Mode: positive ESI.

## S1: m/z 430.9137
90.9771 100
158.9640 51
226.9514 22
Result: Probably not a sample metabolite as such: salt cluster ion, C6H6O12Na7+. Observed at 0.8 min.

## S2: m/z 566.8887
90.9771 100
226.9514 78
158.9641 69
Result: Reads as inorganic or metal-containing ion. Observed at 0.8 min.

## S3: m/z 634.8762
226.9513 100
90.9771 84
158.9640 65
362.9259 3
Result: Reads as inorganic or metal-containing ion. Observed at 0.9 min.

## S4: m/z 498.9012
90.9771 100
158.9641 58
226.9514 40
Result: Probably not a sample metabolite as such: salt cluster ion, C7H3O10F6Na6+. Observed at 0.9 min.

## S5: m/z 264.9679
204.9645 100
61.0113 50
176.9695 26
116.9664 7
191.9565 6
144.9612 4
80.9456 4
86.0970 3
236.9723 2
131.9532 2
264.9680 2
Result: Reads as inorganic or metal-containing ion. Observed at 1.0 min.

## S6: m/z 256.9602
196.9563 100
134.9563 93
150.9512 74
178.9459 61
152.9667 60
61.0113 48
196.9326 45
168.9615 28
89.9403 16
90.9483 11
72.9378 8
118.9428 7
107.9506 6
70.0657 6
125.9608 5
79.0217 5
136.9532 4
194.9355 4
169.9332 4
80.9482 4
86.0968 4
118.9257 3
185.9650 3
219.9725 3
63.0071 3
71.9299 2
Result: Reads as inorganic or metal-containing ion. Observed at 1.0 min.

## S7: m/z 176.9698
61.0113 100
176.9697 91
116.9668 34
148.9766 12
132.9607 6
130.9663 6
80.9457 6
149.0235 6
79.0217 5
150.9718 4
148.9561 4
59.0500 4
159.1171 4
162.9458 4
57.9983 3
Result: Reads as inorganic or metal-containing ion. Observed at 1.0 min.

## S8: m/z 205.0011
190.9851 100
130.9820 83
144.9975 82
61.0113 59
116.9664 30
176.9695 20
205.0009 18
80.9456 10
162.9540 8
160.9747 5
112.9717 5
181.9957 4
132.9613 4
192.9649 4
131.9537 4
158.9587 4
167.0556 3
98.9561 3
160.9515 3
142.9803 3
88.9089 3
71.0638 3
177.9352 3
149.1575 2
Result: Reads as inorganic or metal-containing ion. Observed at 1.1 min.

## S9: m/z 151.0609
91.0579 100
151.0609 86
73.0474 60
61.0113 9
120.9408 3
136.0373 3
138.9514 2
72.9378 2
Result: Tentative composition C6H15S2+. Observed at 1.1 min.
Candidates for C6H15S2 [M]+, with the chance of each: CC[S+](CC)CCS (in silico), p=20%; none of these, p=80%
Peak formulas, by exact mass: 151.0609 = C6H15S2+ precursor; 91.0579 = C4H11S+; 61.0113 = C2H5S+

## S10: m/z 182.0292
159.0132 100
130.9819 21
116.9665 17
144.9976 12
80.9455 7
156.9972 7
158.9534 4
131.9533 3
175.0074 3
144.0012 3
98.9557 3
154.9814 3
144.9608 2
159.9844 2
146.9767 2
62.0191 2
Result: Reads as inorganic or metal-containing ion. A better scan would help confirm this. Observed at 1.1 min.

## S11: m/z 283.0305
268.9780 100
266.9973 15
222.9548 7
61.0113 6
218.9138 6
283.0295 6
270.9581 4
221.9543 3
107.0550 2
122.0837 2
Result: Reads as inorganic or metal-containing ion. Observed at 1.1 min.

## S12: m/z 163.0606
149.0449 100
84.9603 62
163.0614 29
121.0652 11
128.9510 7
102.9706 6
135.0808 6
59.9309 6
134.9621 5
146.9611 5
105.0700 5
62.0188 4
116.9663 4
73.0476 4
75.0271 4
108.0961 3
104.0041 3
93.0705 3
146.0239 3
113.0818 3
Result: Reads as siloxane background ion. Observed at 1.1 min.

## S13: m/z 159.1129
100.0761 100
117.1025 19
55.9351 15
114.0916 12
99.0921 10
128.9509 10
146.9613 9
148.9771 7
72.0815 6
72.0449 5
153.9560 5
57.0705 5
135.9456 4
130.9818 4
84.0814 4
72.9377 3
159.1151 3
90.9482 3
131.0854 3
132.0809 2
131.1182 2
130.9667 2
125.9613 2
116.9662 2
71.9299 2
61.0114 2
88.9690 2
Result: [M+H]+ of C7H14N2O2; best candidate, uncertain: N-(3-acetamidopropyl)acetamide, CC(=O)NCCCNC(C)=O. Likely class: Carboxylic acids and derivatives. Observed at 1.2 min.
Candidates for C7H14N2O2 [M+H]+, with the chance of each: N-(3-acetamidopropyl)acetamide, CC(=O)NCCCNC(C)=O, p=68%; none of these, p=32%
Peak formulas, by exact mass: 159.1151 = C7H15N2O2+ precursor; 117.1025 = C5H13N2O+; 114.0916 = C6H12NO+; 100.0761 = C5H10NO+; 99.0921 = C5H11N2+; 72.0815 = C4H10N+; 72.0449 = C3H6NO+; 57.0705 = C4H9+

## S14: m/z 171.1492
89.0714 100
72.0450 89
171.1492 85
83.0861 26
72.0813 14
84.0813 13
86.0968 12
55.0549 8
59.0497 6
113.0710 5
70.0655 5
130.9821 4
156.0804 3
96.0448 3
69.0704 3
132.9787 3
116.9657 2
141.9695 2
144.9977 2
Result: C9H19N2O+; most likely C9H18N2O as [M+H]+. No structure assigned. Observed at 1.3 min.
Candidates for C9H18N2O [M+H]+, with the chance of each: 3-Cyclohexyl-1,1-dimethylurea, CN(C)C(=O)NC1CCCCC1, p=27%; none of these, p=73%
Peak formulas, by exact mass: 171.1492 = C9H19N2O+ precursor; 113.0710 = C5H9N2O+; 89.0714 = C3H9N2O+; 86.0968 = C5H12N+; 84.0813 = C5H10N+; 83.0861 = C6H11+; 72.0813 = C4H10N+; 72.0450 = C3H6NO+; 70.0655 = C4H8N+; 59.0497 = C3H7O+; 55.0549 = C4H7+

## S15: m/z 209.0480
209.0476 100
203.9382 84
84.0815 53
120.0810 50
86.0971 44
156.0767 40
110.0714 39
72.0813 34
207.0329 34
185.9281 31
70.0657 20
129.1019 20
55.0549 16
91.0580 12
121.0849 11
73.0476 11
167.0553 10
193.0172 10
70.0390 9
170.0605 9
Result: Reads as inorganic or metal-containing ion. A better scan would help confirm this. Observed at 1.3 min.

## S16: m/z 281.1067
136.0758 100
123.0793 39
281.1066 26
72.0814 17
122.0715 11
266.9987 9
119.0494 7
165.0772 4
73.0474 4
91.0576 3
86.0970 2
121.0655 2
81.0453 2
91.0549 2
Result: [M+H]+ of C12H16N4O2S; best candidate, uncertain: Cc1ncc(Cn2c(C)c(CCO)sc2=O)c(N)n1. A better scan would help confirm this. Observed at 1.3 min.
Candidates for C12H16N4O2S [M+H]+, with the chance of each: Cc1ncc(Cn2c(C)c(CCO)sc2=O)c(N)n1, p=60%; none of these, p=40%
Peak formulas, by exact mass: 281.1066 = C12H17N4O2S+ precursor; 165.0772 = C7H9N4O+; 136.0758 = C8H10NO+; 123.0793 = C6H9N3+•; 122.0715 = C6H8N3+; 119.0494 = C8H7O+; 72.0814 = C4H10N+

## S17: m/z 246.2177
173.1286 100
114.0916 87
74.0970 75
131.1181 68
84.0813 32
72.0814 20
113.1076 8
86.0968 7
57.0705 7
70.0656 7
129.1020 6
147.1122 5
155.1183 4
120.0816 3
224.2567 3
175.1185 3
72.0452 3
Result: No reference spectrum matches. Candidate ion formulas, none certain: C12H28N3O2+ (score 0.79, explains 80%). If right, neutral C12H27N3O2, [M+H]+. If C12H28N3O2+: assigned ions: 173.1286 C8H17N2O2+, 147.1122 C6H15N2O2+, 131.1181 C6H15N2O+, 129.1020 C6H13N2O+, 114.0916 C6H12NO+, 113.1076 C6H13N2+, 86.0968 C5H12N+, 84.0813 C5H10N+, 74.0970 C4H12N+, 72.0814 C4H10N+, 70.0656 C4H8N+, 57.0705 C4H9+. Observed at 1.3 min.

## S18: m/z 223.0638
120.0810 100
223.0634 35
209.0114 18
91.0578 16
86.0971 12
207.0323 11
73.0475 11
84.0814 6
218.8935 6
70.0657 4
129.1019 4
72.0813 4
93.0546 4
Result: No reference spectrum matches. No confident formula. By mass alone: 120.0810 C8H10N+, 84.0814 C5H10N+. Often a marker: 120.0810 (phenylalanine immonium); isomers are possible. Observed at 1.4 min.

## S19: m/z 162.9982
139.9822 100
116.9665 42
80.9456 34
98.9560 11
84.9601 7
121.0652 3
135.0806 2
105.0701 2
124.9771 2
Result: Reads as inorganic or metal-containing ion. Observed at 1.4 min.

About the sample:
Organism or sample type: Chlorogloeopsis fritschii PCC 6912
Instrument: Q Exactive HF
Material: culture supernatant
Setting: shaking flask culture
Extract: solid phase extraction
Study: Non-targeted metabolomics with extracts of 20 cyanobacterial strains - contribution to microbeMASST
Keywords: Cyanobacteria, Non-targeted metabolomics
Repository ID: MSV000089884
